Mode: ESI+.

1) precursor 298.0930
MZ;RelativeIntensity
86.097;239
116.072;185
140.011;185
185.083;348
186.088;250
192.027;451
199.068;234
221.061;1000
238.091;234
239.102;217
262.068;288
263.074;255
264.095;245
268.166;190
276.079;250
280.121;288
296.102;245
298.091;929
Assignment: By mass alone: 116.072 C5H10NO2+, 86.097 C5H12N+. Commonly read as 86.097 (leucine or isoleucine immonium), though other structures fit. tR 74 s.

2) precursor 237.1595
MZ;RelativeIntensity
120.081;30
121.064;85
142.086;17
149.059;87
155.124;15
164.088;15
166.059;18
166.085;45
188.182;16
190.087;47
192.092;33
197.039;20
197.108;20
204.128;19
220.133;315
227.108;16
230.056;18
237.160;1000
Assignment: Ion C13H21N2O2+, likely [M+H]+ of C13H20N2O2; structure open. tR 74 s.
Peak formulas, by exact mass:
237.160: C13H21N2O2+ (precursor)
220.133: C13H18NO2+ (NH3 lost)
166.085: C9H12NO2+ (C4H9N lost)
149.059: C9H9O2+ (C4H12N2 lost)
142.086: C7H12NO2+ (C6H9N lost)
121.064: C8H9O+
120.081: C8H10N+

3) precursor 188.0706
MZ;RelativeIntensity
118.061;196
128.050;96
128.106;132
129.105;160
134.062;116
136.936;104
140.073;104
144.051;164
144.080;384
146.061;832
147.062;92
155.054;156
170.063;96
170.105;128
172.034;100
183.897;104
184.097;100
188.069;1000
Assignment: The ion is C11H10NO2+. tR 75 s.

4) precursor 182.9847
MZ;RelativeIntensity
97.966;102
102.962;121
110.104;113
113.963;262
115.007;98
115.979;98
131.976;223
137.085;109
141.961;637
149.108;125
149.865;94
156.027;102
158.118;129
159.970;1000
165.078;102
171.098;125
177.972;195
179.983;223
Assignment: Likely inorganic or metal-containing ion. This scan alone may not settle the call. tR 75 s.

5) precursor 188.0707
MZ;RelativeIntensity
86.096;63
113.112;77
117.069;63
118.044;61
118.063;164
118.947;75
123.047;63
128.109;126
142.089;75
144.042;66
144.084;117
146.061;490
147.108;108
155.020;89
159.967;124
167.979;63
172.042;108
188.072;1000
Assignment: The ion is C11H10NO2+. tR 76 s.

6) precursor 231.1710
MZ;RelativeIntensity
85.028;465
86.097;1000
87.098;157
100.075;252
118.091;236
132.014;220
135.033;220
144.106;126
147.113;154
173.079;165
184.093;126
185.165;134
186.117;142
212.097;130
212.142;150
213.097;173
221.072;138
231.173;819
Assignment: Candidate ion formulas, none certain: C11H23N2O3+ (33% of fragment height). Neutral losses: CH2O2 to 185.165. By mass alone: 86.097 C5H12N+, 85.028 C4H5O2+. Commonly read as 86.097 (leucine or isoleucine immonium), though other structures fit. tR 76 s.

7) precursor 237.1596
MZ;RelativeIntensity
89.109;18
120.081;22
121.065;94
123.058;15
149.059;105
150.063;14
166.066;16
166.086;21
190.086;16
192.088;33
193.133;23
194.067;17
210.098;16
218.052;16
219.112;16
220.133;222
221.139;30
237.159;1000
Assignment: Ion C13H21N2O2+, likely [M+H]+ of C13H20N2O2; structure open. tR 77 s.
Peak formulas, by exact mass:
237.159: C13H21N2O2+ (precursor)
220.133: C13H18NO2+ (NH3 lost)
193.133: C11H17N2O+ (C2H4O lost)
166.086: C9H12NO2+ (C4H9N lost)
149.059: C9H9O2+ (C4H12N2 lost)
121.065: C8H9O+
120.081: C8H10N+
Candidates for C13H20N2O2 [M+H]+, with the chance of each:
N-(4-aminobutyl)-3-(2-hydroxyphenyl)propanamide, NCCCCNC(=O)CCc1ccccc1O (0.31)
N-(4-aminobutyl)-3-(4-hydroxyphenyl)propanimidic acid, NCCCCNC(=O)CCc1ccc(O)cc1 (0.09)
not listed (0.60)

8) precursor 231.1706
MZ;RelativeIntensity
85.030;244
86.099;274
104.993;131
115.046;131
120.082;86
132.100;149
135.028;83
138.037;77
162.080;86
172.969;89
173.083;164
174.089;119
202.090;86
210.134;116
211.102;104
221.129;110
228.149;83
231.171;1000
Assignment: The ion is C11H23N2O3+. This scan alone may not settle the call. tR 77 s.

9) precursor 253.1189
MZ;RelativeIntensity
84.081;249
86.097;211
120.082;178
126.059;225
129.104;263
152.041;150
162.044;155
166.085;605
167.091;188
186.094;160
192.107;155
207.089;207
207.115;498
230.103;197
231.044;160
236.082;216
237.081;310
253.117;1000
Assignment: Ion formula probably C12H17N2O4+. This scan alone may not settle the call. tR 77 s.

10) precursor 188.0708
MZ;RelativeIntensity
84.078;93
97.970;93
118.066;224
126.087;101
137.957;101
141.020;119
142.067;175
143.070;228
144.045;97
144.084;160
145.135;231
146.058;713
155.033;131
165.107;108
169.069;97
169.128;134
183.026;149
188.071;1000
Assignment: The ion is C11H10NO2+. tR 78 s.

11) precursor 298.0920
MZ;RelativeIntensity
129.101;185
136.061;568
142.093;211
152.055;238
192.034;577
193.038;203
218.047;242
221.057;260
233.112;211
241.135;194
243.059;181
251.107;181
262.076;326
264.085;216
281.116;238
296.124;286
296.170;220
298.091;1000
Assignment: Ion formula probably C13H16NO7+. This scan alone may not settle the call. tR 78 s.

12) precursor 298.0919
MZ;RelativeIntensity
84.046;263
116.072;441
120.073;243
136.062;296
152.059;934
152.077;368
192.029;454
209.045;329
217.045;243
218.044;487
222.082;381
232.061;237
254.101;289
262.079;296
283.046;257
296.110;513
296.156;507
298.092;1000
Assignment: Ion formula probably C13H16NO7+. This scan alone may not settle the call. tR 80 s.

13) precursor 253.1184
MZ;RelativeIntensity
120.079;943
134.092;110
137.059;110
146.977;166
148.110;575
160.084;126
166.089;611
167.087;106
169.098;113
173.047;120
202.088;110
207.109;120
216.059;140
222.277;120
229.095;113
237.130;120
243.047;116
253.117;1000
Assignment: Tentatively Ser-phe, NC(CO)C(=O)NC(Cc1ccccc1)C(=O)O or a related isomer (C12H16N2O4, [M+H]+). tR 81 s.

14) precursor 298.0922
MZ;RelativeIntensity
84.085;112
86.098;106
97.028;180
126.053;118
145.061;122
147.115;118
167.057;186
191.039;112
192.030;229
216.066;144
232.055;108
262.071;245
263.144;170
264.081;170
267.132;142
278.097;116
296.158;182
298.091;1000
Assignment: Ion formula probably C13H16NO7+. This scan alone may not settle the call. tR 82 s.

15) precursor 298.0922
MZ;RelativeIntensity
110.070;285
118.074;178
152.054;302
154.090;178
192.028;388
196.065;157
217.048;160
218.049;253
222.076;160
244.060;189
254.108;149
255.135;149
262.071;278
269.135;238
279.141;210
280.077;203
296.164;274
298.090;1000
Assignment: Ion formula probably C13H16NO7+. tR 83 s.

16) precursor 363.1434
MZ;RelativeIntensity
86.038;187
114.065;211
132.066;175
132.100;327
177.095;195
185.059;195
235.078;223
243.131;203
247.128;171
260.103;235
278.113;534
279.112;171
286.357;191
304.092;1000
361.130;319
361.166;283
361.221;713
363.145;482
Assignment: By mass alone: 132.066 C5H10NO3+. tR 86 s.

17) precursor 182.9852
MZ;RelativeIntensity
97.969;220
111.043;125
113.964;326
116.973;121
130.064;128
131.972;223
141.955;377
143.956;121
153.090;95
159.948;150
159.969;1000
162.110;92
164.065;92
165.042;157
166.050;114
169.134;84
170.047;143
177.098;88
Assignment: Likely inorganic or metal-containing ion. This scan alone may not settle the call. tR 86 s.

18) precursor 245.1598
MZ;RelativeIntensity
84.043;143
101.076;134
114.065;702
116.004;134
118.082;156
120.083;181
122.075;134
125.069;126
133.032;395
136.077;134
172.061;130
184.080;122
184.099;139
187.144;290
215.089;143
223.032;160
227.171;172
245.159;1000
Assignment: Ion formula probably C10H21N4O3+. This scan alone may not settle the call. tR 86 s.

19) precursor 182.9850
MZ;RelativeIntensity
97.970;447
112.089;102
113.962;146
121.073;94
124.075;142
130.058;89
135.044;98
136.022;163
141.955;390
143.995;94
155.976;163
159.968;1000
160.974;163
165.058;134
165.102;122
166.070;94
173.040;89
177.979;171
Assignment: Likely inorganic or metal-containing ion. This scan alone may not settle the call. tR 87 s.

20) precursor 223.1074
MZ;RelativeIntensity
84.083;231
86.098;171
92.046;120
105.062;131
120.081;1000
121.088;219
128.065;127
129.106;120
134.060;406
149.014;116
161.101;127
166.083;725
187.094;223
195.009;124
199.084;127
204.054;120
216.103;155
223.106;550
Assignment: Tentatively Glycyl-phenylalanine, NCC(=O)NC(Cc1ccccc1)C(=O)O or a related isomer (C11H14N2O3, [M+H]+). tR 88 s.

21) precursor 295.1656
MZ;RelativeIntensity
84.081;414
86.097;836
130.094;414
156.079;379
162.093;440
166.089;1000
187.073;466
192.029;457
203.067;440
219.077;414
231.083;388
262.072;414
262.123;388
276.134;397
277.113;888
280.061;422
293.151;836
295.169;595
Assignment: The ion is C15H23N2O4+. This scan alone may not settle the call. Some main peaks are unassigned, so the spectrum may be mixed. tR 89 s.

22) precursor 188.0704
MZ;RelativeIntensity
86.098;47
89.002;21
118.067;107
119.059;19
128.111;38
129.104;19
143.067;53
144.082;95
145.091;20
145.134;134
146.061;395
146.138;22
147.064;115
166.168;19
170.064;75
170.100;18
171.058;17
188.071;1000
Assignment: The ion is C11H10NO2+. tR 90 s.

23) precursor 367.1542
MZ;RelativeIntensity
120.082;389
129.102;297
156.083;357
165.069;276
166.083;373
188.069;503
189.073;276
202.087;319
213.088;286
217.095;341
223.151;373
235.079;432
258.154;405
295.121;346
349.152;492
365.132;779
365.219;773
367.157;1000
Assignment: By mass alone: 120.082 C8H10N+. Commonly read as 120.082 (phenylalanine immonium), though other structures fit. tR 90 s.

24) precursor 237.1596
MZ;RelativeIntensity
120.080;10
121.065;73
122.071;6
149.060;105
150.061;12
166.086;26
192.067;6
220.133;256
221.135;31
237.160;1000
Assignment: [M+H]+ of C13H20N2O2; best candidate, uncertain: N-(4-aminobutyl)-3-(2-hydroxyphenyl)propanamide, NCCCCNC(=O)CCc1ccccc1O. tR 92 s.
Peak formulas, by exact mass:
237.160: C13H21N2O2+ (precursor)
220.133: C13H18NO2+ (NH3 lost)
166.086: C9H12NO2+ (C4H9N lost)
149.060: C9H9O2+ (C4H12N2 lost)
121.065: C8H9O+
Candidates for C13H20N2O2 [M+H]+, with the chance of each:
N-(4-aminobutyl)-3-(2-hydroxyphenyl)propanamide, NCCCCNC(=O)CCc1ccccc1O (0.62)
N-(4-aminobutyl)-3-(4-hydroxyphenyl)propanimidic acid, NCCCCNC(=O)CCc1ccc(O)cc1 (0.04)
not listed (0.34)

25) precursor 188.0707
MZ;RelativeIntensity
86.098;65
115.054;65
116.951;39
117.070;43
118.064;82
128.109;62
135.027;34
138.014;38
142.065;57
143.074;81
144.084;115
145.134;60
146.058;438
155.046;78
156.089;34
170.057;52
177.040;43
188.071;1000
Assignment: The ion is C11H10NO2+. tR 92 s.

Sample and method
Organism: Mus musculus
Acquired on: maXis
Treatment: Streptococcus with PIC
Material: cecum
Title: CalTech murine model autism study
Tags: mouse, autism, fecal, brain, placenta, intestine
